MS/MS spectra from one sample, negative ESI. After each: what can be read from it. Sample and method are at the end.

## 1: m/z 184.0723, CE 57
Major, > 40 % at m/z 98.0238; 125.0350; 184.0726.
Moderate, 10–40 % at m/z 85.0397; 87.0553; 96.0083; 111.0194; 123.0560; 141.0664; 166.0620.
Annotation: [M-H]- of C7H11N3O3; a weak lead is 2-(5-methyl-3,6-dioxopiperazin-2-yl)acetamide, CC1NC(=O)C(CC(N)=O)NC1=O or something close to it. Retention 1.7 min.
Possible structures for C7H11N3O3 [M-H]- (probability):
2-(5-methyl-3,6-dioxopiperazin-2-yl)acetamide, CC1NC(=O)C(CC(N)=O)NC1=O, p=0.68
not listed, p=0.32
Peak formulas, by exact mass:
184.0726: C7H10N3O3- precursor
166.0620: C7H8N3O2- loss of H2O
141.0664: C6H9N2O2- loss of HNCO
125.0350: C5H5N2O2- loss of C2H5NO
123.0560: C6H7N2O- loss of CH3NO2
111.0194: C4H3N2O2- loss of C3H7NO
98.0238: C4H4NO2- loss of C3H6N2O
96.0083: C4H2NO2- loss of C3H8N2O
87.0553: C3H7N2O- loss of C4H3NO2
85.0397: C3H5N2O- loss of C4H5NO2

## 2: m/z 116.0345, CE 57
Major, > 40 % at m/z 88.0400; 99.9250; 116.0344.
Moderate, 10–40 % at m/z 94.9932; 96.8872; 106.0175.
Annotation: The ion is C4H6NO3-. A better scan would help confirm this. Retention 1.7 min.

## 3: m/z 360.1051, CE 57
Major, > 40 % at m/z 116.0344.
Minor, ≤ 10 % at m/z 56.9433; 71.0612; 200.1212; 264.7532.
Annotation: Formula: undetermined. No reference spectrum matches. Retention 1.7 min.

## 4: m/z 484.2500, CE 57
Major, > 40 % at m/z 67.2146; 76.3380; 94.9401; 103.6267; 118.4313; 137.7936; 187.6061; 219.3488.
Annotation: Tentative composition C22H35N4O8-. The selected precursor is its M+1 isotope peak. Retention 1.7 min.

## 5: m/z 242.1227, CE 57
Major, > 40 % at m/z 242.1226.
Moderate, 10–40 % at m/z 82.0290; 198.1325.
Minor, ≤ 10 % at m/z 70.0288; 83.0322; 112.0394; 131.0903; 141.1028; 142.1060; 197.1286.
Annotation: The ion is C11H17N2O4-. The selected precursor is its M+1 isotope peak. Retention 1.7 min.

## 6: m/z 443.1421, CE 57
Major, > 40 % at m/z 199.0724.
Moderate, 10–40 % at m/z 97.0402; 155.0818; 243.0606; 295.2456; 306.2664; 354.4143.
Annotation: Ranked ion formulas (unconfirmed): C17H23N4O10- (64% of fragment height). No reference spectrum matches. Retention 1.7 min.

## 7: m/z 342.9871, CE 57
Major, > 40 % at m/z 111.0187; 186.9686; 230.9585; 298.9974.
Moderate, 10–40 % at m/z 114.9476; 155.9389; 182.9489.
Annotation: Likely inorganic or metal-containing ion. Retention 1.7 min.

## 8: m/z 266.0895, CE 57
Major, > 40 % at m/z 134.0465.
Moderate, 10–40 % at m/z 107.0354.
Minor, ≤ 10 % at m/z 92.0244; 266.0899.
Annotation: [M-H]- of C10H13N5O4, probably Adenosine, Nc1ncnc2c1ncn2C1OC(CO)C(O)C1O. Retention 1.7 min.
Possible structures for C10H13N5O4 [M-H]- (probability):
Adenosine, Nc1ncnc2c1ncn2C1OC(CO)C(O)C1O, p=0.78
not listed, p=0.22
Peak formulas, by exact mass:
266.0899: C10H12N5O4- precursor
134.0465: C5H4N5- deprotonated adenine
92.0244: C4H2N3-

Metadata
Mass spectrometer: Thermo Q Exactive HF hybrid Orbitrap
Material: bacterial growth medium
Medium: Brain Heart Infusion
Treatment: Buflomedilhydrochloride
Dose: 20 µM
Run type: medium control
Sample: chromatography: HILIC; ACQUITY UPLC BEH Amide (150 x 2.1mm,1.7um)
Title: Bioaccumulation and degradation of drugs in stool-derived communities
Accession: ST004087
